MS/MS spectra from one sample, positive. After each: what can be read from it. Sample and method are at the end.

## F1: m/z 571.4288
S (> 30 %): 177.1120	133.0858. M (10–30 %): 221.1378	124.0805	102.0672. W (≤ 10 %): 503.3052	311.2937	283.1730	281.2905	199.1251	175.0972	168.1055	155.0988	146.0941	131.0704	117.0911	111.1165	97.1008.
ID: Small ions: 133.0858 C6H13O3+, 131.0704 C6H11O3+, 117.0911 C6H13O2+. Elutes at 28.1 min.

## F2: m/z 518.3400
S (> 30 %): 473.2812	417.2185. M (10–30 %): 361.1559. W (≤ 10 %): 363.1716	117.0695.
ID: Tentative formulas, best first: C30H49NO4P+, score 0.11. Losses from the precursor: C2H7N to 473.2812. Elutes at 28.6 min.

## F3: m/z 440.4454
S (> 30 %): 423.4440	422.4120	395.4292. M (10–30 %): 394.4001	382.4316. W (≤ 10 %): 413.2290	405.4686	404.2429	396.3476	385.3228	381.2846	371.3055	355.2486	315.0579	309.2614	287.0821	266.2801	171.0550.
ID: Best ion formula, uncertain: C28H58NO2+. This scan alone may not settle the call. Much of the strong signal is not assigned to this ion. Elutes at 29.5 min.

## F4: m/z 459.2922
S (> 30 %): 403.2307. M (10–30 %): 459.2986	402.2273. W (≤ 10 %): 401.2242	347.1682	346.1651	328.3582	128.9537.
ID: Tentative formulas, best first: C28H43O3S+, score 0.08. Losses from the precursor: C4H8 to 403.2307. Elutes at 29.8 min.

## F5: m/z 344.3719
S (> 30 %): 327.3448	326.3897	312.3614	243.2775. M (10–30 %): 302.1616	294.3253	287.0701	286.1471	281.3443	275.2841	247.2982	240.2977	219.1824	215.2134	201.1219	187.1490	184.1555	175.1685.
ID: Losses from the precursor: NH3 to 327.3448. Elutes at 30.7 min.

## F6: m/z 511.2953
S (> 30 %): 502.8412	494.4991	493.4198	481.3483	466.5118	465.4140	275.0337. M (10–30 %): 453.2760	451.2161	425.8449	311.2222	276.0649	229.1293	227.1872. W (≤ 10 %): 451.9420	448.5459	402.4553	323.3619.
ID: The ion is C29H45NaO4P+. Another ion of the same compound would help confirm this. Much of the strong signal is not assigned to this ion. Elutes at 31.2 min.

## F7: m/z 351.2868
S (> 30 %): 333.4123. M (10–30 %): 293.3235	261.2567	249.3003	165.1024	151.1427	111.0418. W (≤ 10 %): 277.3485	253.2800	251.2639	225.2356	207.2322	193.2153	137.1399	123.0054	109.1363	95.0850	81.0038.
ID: Small ions: 95.0850 C7H11+. Elutes at 31.9 min.

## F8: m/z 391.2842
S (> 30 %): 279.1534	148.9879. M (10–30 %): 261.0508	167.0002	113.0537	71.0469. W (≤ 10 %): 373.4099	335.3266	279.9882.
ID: Best ion formula, uncertain: C24H39O4+. Much of the strong signal is not assigned to this ion. Elutes at 33.3 min.

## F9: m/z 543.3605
S (> 30 %): 431.2347 [C25H36O4P+]	375.1721 [C21H28O4P+]. M (10–30 %): 487.2976 [C29H44O4P+]. W (≤ 10 %): 469.2882	413.2255	319.1094 [C17H20O4P+]	281.1305	225.0677 [C11H14O3P+].
ID: Ion C33H52O4P+, likely [M+H]+ of C33H51O4P; structure open. Confidence 0.89. Elutes at 37.4 min.
Structure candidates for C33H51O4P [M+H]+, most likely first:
CCC(C)OP1(=O)Oc2c(cc(C(C)(C)C)cc2C(C)(C)C)Cc2cc(C(C)(C)C)cc(C(C)(C)C)c2O1 (0.11)
other (0.89)

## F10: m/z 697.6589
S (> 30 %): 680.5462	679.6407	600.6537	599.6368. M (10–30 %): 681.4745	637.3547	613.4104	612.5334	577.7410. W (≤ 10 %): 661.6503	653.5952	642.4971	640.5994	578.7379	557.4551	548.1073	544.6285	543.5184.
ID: Likely inorganic or metal-containing ion. Confidence 0.65. Elutes at 37.6 min.

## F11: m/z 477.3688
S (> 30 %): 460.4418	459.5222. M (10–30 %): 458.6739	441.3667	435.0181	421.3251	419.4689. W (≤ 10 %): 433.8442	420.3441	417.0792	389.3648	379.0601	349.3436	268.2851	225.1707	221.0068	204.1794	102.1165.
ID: Best ion formula, uncertain: C28H49N2O4+. Another ion of the same compound would help confirm this. Much of the strong signal is not assigned to this ion. Elutes at 37.9 min.

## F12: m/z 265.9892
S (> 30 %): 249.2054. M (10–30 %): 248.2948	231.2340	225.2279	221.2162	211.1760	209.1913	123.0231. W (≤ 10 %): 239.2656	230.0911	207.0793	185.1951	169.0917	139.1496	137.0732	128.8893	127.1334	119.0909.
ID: Likely inorganic or metal-containing ion. This scan alone may not settle the call. Confidence 0.78. Elutes at 38.5 min.

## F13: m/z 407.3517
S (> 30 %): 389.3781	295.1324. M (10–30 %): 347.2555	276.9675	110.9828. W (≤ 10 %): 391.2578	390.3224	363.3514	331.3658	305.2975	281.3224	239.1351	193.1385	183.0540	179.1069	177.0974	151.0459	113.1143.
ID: Best ion formula, uncertain: C26H47O3+. This scan alone may not settle the call. Much of the strong signal is not assigned to this ion. Elutes at 38.6 min.

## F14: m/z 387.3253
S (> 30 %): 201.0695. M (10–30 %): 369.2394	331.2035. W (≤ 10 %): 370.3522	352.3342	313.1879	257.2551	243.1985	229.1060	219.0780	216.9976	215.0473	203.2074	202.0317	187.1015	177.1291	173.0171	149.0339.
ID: Tentative formulas, best first: C26H43O2+, score 0.09. Elutes at 39.1 min.

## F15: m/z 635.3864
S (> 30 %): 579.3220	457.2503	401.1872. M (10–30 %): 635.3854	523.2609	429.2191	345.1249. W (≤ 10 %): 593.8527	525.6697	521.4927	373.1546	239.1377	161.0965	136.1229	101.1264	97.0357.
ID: Tentative formulas, best first: C39H56O5P+, score 0.31. Losses from the precursor: C4H8 to 579.3220. Elutes at 40.6 min.

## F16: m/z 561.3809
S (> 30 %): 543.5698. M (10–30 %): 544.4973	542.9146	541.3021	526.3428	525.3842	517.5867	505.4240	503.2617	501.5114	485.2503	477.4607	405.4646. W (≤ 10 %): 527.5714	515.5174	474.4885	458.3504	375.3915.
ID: Losses from the precursor: H2O + NH3 to 526.3428. Elutes at 41.0 min.

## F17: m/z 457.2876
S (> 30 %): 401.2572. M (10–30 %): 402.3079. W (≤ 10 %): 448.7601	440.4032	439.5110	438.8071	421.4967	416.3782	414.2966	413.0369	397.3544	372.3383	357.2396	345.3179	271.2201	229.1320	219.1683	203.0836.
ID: Best ion formula, uncertain: C28H42O3P+. This scan alone may not settle the call. Elutes at 41.3 min.

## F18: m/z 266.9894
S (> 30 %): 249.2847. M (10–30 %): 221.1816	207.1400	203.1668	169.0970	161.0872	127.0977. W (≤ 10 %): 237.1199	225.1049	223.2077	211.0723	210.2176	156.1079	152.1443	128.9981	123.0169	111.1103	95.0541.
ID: Likely inorganic or metal-containing ion. This scan alone may not settle the call. Confidence 0.78. Elutes at 41.3 min.

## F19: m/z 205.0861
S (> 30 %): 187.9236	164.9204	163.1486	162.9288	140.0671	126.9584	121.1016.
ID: Likely inorganic or metal-containing ion. Confidence 0.80. Elutes at 41.7 min.

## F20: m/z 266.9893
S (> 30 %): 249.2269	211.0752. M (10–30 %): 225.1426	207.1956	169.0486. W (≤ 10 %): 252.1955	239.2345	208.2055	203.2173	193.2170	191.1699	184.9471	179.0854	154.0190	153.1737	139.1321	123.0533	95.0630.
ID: Likely inorganic or metal-containing ion. This scan alone may not settle the call. Confidence 0.78. Elutes at 42.8 min.

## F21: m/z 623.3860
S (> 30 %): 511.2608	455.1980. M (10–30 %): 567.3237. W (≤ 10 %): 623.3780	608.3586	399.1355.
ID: Tentative formulas, best first: C38H56O5P+, score 0.56. Top candidate: [M+H]+ of C38H55O5P. Under C38H56O5P+: peaks explained: 567.3237 C34H48O5P+, 511.2608 C30H40O5P+, 455.1980 C26H32O5P+, 399.1355 C22H24O5P+. Losses from the precursor: C4H8 to 567.3237. Elutes at 42.8 min.

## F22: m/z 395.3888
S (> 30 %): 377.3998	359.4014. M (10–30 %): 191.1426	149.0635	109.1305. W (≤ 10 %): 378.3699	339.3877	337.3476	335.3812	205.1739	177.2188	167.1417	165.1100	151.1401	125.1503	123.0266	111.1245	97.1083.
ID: The ion is C26H51O2+. This scan alone may not settle the call. Much of the strong signal is not assigned to this ion. Elutes at 44.1 min.

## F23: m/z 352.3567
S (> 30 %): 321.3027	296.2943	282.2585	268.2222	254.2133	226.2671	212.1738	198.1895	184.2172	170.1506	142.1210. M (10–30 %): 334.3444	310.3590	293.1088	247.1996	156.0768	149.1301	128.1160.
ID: Losses from the precursor: C4H8 to 296.2943. Elutes at 45.1 min.

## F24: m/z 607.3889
S (> 30 %): 551.3288 [C34H48O4P+]	495.2658 [C30H40O4P+]. M (10–30 %): 607.3906 [C38H56O4P+ precursor]. W (≤ 10 %): 439.2034 [C26H32O4P+].
ID: Best ion formula, uncertain: C38H56O4P+. Confidence 0.70. Elutes at 45.1 min.
Structure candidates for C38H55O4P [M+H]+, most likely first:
CC(C)(C)c1ccc(OP(=O)(Oc2ccc(C(C)(C)C)cc2C(C)(C)C)Oc2ccc(C(C)(C)C)cc2C(C)(C)C)cc1 (in silico) (0.14)
other (0.86)

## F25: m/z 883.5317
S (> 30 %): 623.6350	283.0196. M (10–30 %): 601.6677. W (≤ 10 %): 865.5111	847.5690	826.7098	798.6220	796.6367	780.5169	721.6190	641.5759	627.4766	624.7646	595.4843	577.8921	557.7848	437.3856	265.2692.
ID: Best ion formula, uncertain: C45H81NaO13P+. Elutes at 45.8 min.

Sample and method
Sample origin: Homo sapiens
Acquired on: LTQ Orbitrap Velos
Time: 0 h
Treatment: mock infection (no virus)
Method: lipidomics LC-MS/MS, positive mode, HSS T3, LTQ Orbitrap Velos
Material: primary lung fibroblasts
Project: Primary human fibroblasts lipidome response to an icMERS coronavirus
